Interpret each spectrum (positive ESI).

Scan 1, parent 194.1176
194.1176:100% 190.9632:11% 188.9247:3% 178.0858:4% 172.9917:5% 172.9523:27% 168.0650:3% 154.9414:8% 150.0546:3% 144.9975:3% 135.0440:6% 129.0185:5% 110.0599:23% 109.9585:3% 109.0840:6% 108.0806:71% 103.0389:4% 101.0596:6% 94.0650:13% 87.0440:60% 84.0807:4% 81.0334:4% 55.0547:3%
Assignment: C11H16NO2+; most likely C11H15NO2 as [M+H]+. No structure assigned. Estimated probability 0.89. Elutes at 0.4 min.
Fragment ions: m/z 55.0547 C4H7+; m/z 81.0334 C5H5O+; m/z 84.0807 C5H10N+; m/z 87.0440 C4H7O2+; m/z 94.0650 C6H8N+; m/z 101.0596 C5H9O2+; m/z 108.0806 C7H10N+; m/z 110.0599 C6H8NO+; m/z 135.0440 C8H7O2+; m/z 150.0546 C8H8NO2+; m/z 178.0858 C10H12NO2+; m/z 194.1176 C11H16NO2+ (precursor)

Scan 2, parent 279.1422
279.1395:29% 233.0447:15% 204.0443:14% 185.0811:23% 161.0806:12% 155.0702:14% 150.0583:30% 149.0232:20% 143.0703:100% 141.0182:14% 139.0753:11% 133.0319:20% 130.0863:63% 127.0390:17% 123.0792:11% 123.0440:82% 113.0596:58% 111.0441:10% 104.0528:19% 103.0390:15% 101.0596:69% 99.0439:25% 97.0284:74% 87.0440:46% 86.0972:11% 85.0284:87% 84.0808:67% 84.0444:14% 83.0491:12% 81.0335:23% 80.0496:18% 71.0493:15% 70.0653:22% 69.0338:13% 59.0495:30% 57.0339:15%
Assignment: Low-mass fragments fit 103.0390 C4H7O3+, 87.0440 C4H7O2+, 86.0972 C5H12N+, 85.0284 C4H5O2+, 84.0808 C5H10N+, 84.0444 C4H6NO+, 80.0496 C5H6N+, 70.0653 C4H8N+, 59.0495 C3H7O+, 57.0339 C3H5O+. Commonly read as 84.0808 (lysine or pipecolate immonium), 70.0653 (proline immonium), though other structures fit. Elutes at 0.4 min.

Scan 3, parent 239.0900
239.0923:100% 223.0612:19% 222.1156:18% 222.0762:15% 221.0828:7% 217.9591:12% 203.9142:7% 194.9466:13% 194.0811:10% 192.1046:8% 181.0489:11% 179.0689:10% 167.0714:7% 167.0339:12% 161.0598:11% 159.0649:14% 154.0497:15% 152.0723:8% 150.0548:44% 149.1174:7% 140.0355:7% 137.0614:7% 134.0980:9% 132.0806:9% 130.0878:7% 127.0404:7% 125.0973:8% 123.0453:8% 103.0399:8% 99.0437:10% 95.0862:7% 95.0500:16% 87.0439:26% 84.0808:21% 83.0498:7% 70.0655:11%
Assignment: Losses from the precursor: C2H4O2 to 179.0689. Low-mass fragments fit 132.0806 C9H10N+, 95.0862 C7H11+, 95.0500 C6H7O+, 87.0439 C4H7O2+, 84.0808 C5H10N+, 83.0498 C5H7O+, 70.0655 C4H8N+. Commonly read as 84.0808 (lysine or pipecolate immonium), 70.0655 (proline immonium), though other structures fit. Elutes at 0.5 min.

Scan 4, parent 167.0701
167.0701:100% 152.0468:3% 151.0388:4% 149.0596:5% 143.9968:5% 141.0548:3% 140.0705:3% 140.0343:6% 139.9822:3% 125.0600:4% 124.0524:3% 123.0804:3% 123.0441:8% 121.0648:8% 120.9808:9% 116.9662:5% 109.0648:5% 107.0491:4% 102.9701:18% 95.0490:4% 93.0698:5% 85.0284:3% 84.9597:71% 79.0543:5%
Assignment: C9H11O3+; most likely C9H10O3 as [M+H]+. No structure assigned. Elutes at 0.6 min.

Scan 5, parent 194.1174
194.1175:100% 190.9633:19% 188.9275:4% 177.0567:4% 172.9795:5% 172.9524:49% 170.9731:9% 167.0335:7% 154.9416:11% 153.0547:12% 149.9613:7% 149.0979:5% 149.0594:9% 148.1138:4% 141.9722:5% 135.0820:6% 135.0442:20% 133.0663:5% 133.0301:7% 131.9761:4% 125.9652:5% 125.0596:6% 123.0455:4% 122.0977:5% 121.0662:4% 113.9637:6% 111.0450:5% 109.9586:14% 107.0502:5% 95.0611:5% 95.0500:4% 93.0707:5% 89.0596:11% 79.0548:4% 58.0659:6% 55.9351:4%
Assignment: C11H16NO2+; most likely C11H15NO2 as [M+H]+. No structure assigned. Elutes at 0.6 min.

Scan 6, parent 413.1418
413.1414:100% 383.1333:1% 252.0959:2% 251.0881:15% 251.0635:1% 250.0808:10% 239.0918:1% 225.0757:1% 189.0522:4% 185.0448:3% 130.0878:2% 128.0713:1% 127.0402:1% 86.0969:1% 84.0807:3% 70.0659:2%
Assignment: Losses from the precursor: C6H10O5 to 251.0881. Low-mass fragments fit 86.0969 C5H12N+, 84.0807 C5H10N+, 70.0659 C4H8N+. Commonly read as 84.0807 (lysine or pipecolate immonium), though other structures fit. Elutes at 0.6 min.

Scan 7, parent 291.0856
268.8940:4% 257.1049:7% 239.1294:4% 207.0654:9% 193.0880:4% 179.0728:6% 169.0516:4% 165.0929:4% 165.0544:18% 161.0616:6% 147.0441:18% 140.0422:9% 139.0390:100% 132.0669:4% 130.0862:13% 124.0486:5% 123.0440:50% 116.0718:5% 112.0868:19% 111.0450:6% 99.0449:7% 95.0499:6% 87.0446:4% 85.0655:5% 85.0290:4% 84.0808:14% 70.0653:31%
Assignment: Low-mass fragments fit 116.0718 C5H10NO2+, 111.0450 C6H7O2+, 99.0449 C5H7O2+, 95.0499 C6H7O+, 85.0655 C5H9O+, 84.0808 C5H10N+, 70.0653 C4H8N+. Commonly read as 70.0653 (proline immonium), though other structures fit. Elutes at 0.6 min.

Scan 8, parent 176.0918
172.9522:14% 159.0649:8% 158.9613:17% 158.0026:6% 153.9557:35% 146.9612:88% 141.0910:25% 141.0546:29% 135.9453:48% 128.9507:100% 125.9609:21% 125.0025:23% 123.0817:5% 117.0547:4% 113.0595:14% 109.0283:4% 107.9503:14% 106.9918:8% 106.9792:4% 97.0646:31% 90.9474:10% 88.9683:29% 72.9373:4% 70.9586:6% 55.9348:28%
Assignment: C7H14NO4+; most likely C7H10O4 as [M+NH4]+. No structure assigned. Much of the strong signal is not assigned to this ion. Elutes at 0.7 min.

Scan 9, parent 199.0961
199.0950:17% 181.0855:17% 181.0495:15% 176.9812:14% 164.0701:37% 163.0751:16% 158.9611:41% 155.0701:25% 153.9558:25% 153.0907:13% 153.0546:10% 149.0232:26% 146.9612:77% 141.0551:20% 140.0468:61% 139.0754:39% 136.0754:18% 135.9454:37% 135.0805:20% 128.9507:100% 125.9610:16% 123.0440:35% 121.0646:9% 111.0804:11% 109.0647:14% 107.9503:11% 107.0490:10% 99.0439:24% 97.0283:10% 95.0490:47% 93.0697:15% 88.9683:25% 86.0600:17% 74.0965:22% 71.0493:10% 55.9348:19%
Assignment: C10H15O4+; most likely C10H14O4 as [M+H]+. No structure assigned. Much of the strong signal is not assigned to this ion. Elutes at 0.7 min.

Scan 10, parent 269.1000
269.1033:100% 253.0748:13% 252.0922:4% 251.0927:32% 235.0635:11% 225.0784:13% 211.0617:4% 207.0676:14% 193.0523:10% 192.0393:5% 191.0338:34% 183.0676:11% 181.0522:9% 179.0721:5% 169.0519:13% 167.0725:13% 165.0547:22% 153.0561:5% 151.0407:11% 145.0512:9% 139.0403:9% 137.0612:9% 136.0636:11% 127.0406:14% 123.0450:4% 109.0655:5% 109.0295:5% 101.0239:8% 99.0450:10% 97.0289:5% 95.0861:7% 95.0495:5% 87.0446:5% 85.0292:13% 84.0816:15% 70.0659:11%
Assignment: Low-mass fragments fit 109.0655 C7H9O+, 99.0450 C5H7O2+, 95.0861 C7H11+, 87.0446 C4H7O2+, 85.0292 C4H5O2+, 84.0816 C5H10N+, 70.0659 C4H8N+. Commonly read as 84.0816 (lysine or pipecolate immonium), 70.0659 (proline immonium), though other structures fit. Elutes at 0.7 min.

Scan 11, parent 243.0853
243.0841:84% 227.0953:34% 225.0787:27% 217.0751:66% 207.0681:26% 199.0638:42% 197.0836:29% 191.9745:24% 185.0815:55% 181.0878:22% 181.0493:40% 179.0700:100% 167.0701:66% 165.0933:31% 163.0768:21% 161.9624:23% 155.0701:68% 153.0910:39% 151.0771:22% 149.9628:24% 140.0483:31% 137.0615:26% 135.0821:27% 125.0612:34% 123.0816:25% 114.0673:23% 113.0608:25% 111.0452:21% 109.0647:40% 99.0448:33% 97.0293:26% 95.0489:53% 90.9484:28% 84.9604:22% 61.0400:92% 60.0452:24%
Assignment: Ion formula C11H15O6+; adduct and structure open. A better scan would help confirm this. Elutes at 0.7 min.

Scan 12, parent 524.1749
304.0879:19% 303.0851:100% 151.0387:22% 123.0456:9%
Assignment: C24H30NO12+; most likely C24H26O12 as [M+NH4]+. No structure assigned. A better scan would help confirm this. Estimated probability 0.83. Elutes at 0.7 min.
Fragment ions: m/z 151.0387 C8H7O3+; m/z 303.0851 C16H15O6+

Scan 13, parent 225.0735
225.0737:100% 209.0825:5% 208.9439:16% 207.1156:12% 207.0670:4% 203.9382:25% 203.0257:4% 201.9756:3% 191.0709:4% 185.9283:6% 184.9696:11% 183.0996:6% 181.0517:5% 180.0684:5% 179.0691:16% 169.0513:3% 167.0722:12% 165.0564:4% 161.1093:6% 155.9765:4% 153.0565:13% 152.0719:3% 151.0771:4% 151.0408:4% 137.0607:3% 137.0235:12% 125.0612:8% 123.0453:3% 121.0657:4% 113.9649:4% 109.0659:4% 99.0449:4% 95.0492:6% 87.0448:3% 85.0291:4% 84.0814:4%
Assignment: Losses from the precursor: CH2O2 to 179.0691. Low-mass fragments fit 109.0659 C7H9O+, 99.0449 C5H7O2+, 87.0448 C4H7O2+, 85.0291 C4H5O2+. Elutes at 0.7 min.

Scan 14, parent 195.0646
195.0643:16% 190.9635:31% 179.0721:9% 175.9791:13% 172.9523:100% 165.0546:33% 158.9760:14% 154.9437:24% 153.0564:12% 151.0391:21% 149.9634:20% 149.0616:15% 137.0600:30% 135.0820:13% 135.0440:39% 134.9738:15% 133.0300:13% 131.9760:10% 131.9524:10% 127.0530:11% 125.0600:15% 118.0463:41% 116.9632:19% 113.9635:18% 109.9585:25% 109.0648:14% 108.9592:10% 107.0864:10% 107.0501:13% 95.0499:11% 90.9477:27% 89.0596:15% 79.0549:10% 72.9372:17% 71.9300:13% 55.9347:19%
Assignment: Best ion formula, uncertain: C10H11O4+. Much of the strong signal is not assigned to this ion. Elutes at 0.8 min.

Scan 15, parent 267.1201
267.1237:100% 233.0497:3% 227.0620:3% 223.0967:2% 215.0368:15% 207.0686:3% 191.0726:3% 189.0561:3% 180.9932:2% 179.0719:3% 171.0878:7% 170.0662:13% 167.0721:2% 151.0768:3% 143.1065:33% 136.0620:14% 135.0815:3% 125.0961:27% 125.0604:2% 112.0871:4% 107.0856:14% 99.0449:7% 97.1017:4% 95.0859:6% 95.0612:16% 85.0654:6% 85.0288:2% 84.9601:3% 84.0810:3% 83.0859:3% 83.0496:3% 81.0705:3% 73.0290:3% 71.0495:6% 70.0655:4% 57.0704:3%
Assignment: Low-mass fragments fit 125.0604 C7H9O2+, 107.0856 C8H11+, 99.0449 C5H7O2+, 97.1017 C7H13+, 95.0859 C7H11+, 85.0654 C5H9O+, 85.0288 C4H5O2+, 84.0810 C5H10N+, 83.0859 C6H11+, 81.0705 C6H9+, 73.0290 C3H5O2+, 70.0655 C4H8N+, 57.0704 C4H9+. Elutes at 0.8 min.

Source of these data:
Source: Homo sapiens
Mass spectrometer: Q Exactive
Preparation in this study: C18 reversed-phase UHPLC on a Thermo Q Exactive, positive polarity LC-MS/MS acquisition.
Run details: method: C18 RP-UHPLC, positive mode, Q Exactive; material: feces
Dataset: ONR HumanStudy
Tags: Sleep
